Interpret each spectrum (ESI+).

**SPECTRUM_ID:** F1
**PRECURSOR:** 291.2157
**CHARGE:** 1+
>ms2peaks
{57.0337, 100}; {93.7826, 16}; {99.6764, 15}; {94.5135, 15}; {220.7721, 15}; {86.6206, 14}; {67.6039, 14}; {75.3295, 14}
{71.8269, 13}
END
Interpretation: Composition C15H31O5+; not identified further. This scan alone may not settle the call. Much of the strong signal is not assigned to this ion. RT 626 s. CE 40.

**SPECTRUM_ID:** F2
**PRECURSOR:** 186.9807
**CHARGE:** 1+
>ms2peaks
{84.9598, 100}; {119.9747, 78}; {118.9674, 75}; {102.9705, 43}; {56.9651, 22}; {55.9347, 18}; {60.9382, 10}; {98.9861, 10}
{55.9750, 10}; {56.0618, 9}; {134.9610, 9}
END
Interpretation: Likely inorganic or metal-containing ion. Confidence 0.80. RT 630 s. CE 40.

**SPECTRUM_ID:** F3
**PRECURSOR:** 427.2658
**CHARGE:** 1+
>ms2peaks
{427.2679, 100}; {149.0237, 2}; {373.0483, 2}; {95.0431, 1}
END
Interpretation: Composition C21H40NaO7+; not identified further. This ion alone may not settle the call. RT 629 s. CE 40.

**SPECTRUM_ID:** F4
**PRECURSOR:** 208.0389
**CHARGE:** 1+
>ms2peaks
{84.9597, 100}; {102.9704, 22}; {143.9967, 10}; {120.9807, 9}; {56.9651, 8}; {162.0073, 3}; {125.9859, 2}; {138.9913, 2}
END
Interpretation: Likely inorganic or metal-containing ion. Confidence 0.80. RT 629 s. CE 40.

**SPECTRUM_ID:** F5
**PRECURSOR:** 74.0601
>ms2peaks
{74.0600, 100} = precursor; {56.0498, 39} = C3H6N+ (loss of H2O); {57.0338, 2} = C3H5O+ (loss of NH3)
END
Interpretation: [M+H]+ of C3H7NO; best candidate, uncertain: Aminoacetone, CC(=O)CN. Confidence 0.52. RT 627 s. CE 40.
Ranked candidates for C3H7NO [M+H]+: Aminoacetone, CC(=O)CN: 0.52; something else: 0.48

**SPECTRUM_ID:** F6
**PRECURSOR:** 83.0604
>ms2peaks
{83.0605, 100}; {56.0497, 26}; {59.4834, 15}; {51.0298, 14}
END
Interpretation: Composition C4H7N2+; not identified further. This scan alone may not settle the call. RT 625 s. CE 40.

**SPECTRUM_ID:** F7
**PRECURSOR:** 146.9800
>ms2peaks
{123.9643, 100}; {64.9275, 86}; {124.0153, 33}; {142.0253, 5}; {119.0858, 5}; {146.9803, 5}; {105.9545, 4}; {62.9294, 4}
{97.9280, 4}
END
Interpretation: Likely inorganic or metal-containing ion. This scan alone may not settle the call. Confidence 0.78. RT 625 s. CE 40.

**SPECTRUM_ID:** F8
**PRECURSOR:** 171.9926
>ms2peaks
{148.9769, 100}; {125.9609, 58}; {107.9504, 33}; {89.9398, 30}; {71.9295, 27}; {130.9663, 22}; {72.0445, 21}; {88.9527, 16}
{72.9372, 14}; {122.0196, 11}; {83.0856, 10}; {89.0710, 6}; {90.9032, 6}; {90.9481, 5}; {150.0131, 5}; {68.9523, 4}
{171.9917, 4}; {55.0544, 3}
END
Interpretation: Likely inorganic or metal-containing ion. Confidence 0.80. RT 624 s. CE 40.

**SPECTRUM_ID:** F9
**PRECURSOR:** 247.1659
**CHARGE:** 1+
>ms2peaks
{124.0873, 100} = C6H10N3+; {148.0867, 5} = C8H10N3+ (loss of C4H9N3); {65.5900, 4}; {152.6463, 4}; {136.8066, 4}; {244.4768, 4}; {159.8502, 4}; {100.2523, 4}
{121.1747, 3}; {126.2893, 3}
END
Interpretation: Composition C12H19N6+; not identified further. This scan alone may not settle the call. Confidence 0.97. RT 628 s. CE 40.

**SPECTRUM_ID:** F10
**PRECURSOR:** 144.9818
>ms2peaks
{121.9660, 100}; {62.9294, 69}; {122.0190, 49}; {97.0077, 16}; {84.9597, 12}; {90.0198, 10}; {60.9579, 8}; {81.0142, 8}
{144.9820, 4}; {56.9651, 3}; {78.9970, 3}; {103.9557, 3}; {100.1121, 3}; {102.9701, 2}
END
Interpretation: Likely inorganic or metal-containing ion. Confidence 0.80. RT 635 s. CE 40.

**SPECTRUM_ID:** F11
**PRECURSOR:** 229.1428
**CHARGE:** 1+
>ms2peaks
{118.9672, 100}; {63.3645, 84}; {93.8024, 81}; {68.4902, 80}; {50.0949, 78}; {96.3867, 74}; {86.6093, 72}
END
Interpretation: Ion formula probably C12H21O4+. This scan alone may not settle the call. Much of the strong signal is not assigned to this ion. RT 632 s. CE 40.

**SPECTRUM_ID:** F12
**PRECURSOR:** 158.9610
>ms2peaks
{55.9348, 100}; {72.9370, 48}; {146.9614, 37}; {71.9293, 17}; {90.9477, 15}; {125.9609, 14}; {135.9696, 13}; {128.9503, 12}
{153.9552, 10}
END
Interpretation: Likely inorganic or metal-containing ion. Confidence 0.80. RT 624 s. CE 40.

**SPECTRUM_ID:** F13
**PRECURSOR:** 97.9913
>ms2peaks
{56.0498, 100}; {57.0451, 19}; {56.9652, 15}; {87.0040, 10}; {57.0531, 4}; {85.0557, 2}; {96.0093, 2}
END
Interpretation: No annotation. The spectrum may be mixed. RT 624 s. CE 40.

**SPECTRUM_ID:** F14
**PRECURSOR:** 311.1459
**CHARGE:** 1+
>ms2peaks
{85.0285, 100} = C4H5O2+; {86.0319, 6}; {60.0812, 4}; {290.2273, 4}; {127.1321, 4}
END
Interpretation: Ion formula probably C14H24NaO6+. This scan alone may not settle the call. Confidence 0.71. The spectrum may be mixed. RT 626 s. CE 40.
Ranked candidates for C14H24O6 [M+Na]+: triethyl pentane-1,3,5-tricarboxylate, CCOC(=O)CCC(CCC(=O)OCC)C(=O)OCC: 0.13; something else: 0.87

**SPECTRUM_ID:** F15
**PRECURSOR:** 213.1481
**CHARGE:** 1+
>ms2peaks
{90.9033, 100}; {149.9405, 76}; {81.0701, 76} = C6H9+; {95.0855, 72} = C7H11+; {67.0546, 41} = C5H7+; {135.1172, 20} = C10H15+ (loss of C2H6O3); {187.8285, 19}; {104.0268, 17}
{57.0338, 17} = C3H5O+
END
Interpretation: Ion formula probably C12H21O3+. This ion alone may not settle the call. Confidence 0.90. RT 630 s. CE 40.

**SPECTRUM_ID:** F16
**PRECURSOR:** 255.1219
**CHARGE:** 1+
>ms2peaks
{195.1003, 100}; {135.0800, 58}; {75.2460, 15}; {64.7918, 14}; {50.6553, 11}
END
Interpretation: Composition C13H19O5+; not identified further. This scan alone may not settle the call. RT 630 s. CE 40.

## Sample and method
Species: Canis lupus familiaris
Instrument: Thermo Q Exactive Orbitrap
Sample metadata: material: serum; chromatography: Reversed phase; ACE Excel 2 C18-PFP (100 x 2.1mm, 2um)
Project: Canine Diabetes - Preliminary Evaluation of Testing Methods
